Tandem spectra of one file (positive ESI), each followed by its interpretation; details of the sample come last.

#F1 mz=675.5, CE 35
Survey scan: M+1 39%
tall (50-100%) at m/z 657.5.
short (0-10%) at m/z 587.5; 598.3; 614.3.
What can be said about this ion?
Likely inorganic or metal-containing ion. (p = 0.65). Retention time: 95.2 min.

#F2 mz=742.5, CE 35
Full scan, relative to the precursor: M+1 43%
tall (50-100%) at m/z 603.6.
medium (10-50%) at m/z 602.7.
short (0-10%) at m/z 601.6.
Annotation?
Composition C41H77NO8P+; not identified further. A better scan would help confirm this. Retention time: 95.3 min.

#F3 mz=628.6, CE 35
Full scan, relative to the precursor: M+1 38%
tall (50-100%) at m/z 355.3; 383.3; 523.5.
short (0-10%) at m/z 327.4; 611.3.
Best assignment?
Tentative composition C37H74NO6+. A better scan would help confirm this. (p = 0.73). Retention time: 95.4 min.

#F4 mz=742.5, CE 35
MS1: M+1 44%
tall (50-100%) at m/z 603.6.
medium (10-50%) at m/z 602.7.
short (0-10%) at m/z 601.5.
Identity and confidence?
Composition C41H77NO8P+; not identified further. A better scan would help confirm this. (p = 0.98). Retention time: 95.4 min.

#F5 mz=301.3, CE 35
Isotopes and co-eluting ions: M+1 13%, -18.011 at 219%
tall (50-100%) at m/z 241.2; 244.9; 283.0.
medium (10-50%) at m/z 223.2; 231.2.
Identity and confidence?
Tentative composition C18H37O3+. Another ion of the same compound would help confirm this. Retention time: 95.5 min.

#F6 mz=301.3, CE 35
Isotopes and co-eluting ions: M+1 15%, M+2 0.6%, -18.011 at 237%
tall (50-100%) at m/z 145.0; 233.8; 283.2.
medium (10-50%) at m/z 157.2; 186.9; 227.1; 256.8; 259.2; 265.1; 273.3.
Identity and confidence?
Tentative composition C18H37O3+. Another ion of the same compound would help confirm this. Retention time: 95.5 min.

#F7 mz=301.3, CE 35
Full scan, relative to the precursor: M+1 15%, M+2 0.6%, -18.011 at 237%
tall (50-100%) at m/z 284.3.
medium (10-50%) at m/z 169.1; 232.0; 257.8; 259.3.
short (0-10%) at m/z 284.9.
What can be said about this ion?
Tentative composition C18H37O3+. Retention time: 95.5 min.

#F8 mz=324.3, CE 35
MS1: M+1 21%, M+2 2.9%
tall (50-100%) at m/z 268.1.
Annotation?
Composition C20H38NO2+; not identified further. A better scan would help confirm this. Retention time: 95.5 min.

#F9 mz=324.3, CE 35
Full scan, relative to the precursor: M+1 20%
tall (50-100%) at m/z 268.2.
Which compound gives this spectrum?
Composition C20H38NO2+; not identified further. A better scan would help confirm this. Retention time: 95.6 min.

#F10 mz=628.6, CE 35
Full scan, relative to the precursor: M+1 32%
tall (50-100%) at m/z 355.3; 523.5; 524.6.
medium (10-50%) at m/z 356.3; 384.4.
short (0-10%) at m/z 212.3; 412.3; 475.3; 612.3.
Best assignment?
Tentative composition C37H74NO6+. A better scan would help confirm this. Retention time: 95.6 min.

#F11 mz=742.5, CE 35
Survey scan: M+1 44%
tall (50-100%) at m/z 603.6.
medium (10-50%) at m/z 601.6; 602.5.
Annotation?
Tentative composition C41H77NO8P+. A better scan would help confirm this. Retention time: 95.7 min.

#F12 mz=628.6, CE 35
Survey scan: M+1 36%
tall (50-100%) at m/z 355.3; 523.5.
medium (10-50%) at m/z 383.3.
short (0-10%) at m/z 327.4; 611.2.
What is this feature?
Tentative composition C37H74NO6+. Retention time: 95.8 min.

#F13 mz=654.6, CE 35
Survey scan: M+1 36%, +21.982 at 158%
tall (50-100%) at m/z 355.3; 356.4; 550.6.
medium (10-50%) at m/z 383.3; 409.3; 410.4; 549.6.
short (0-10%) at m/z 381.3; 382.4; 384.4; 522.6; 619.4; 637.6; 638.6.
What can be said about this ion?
Tentative composition C39H76NO6+. (p = 0.57). Retention time: 95.8 min.

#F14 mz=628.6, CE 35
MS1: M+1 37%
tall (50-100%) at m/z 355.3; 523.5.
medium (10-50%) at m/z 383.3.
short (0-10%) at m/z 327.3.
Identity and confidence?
Tentative composition C37H74NO6+. A better scan would help confirm this. Retention time: 95.8 min.

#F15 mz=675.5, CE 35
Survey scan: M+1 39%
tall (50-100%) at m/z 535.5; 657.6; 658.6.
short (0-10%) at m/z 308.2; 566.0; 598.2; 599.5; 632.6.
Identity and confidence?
Likely inorganic or metal-containing ion. (p = 0.80). Retention time: 95.9 min.

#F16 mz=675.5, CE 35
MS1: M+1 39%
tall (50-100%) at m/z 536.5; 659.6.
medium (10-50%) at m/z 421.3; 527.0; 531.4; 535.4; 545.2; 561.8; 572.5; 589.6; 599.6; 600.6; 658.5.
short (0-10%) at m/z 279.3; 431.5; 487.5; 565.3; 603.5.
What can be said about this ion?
Likely inorganic or metal-containing ion. A better scan would help confirm this. (p = 0.78). Retention time: 95.9 min.

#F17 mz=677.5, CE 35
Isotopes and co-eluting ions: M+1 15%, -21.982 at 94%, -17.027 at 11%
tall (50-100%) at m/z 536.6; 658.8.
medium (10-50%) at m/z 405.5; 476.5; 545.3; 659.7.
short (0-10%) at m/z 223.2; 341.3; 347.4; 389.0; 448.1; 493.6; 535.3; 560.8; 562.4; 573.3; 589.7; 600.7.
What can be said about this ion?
Likely inorganic or metal-containing ion. (p = 0.65). Retention time: 95.9 min.

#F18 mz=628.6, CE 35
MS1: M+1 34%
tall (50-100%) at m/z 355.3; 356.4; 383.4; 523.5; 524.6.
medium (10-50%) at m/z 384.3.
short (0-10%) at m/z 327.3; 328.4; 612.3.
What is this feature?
Tentative composition C37H74NO6+. Retention time: 95.9 min.

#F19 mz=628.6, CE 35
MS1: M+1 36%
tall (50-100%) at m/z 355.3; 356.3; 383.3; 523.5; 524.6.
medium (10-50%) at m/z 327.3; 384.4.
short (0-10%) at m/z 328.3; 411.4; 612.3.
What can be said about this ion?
Tentative composition C37H74NO6+. A better scan would help confirm this. Retention time: 96.0 min.

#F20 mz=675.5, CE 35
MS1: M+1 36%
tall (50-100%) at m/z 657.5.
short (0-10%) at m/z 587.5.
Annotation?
Likely inorganic or metal-containing ion. A better scan would help confirm this. (p = 0.78). Retention time: 96.0 min.

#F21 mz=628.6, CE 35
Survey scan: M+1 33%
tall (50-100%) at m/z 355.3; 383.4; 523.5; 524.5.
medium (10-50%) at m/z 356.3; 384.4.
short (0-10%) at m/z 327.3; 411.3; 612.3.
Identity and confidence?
Tentative composition C37H74NO6+. A better scan would help confirm this. (p = 0.73). Retention time: 96.0 min.

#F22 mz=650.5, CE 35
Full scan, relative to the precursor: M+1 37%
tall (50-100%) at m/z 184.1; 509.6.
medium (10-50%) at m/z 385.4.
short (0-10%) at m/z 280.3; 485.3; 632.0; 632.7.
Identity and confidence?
Tentative composition C34H69NO8P+. Retention time: 96.0 min.

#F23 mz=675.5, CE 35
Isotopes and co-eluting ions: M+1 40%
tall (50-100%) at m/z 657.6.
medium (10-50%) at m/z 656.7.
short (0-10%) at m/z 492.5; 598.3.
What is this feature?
Likely inorganic or metal-containing ion. (p = 0.65). Retention time: 96.0 min.

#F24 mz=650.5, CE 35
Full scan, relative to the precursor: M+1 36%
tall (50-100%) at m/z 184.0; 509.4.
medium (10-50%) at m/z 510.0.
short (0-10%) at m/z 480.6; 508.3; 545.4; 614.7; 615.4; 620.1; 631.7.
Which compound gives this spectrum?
Likely the lipid PC 26:0 (C34H68NO8P, [M+H]+). A better scan would help confirm this. (p = 0.70). Retention time: 96.0 min.

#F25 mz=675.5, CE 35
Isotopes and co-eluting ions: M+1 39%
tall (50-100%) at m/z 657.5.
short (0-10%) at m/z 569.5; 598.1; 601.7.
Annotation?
Likely inorganic or metal-containing ion. (p = 0.65). Retention time: 96.1 min.

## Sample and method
Listed for the study as a whole: food metagenome, blank sample
Instrument: LTQ-FT (Thermo Fisher Scientific)
Run details: food: Cheeses (processed); organism: food metagenome
Project: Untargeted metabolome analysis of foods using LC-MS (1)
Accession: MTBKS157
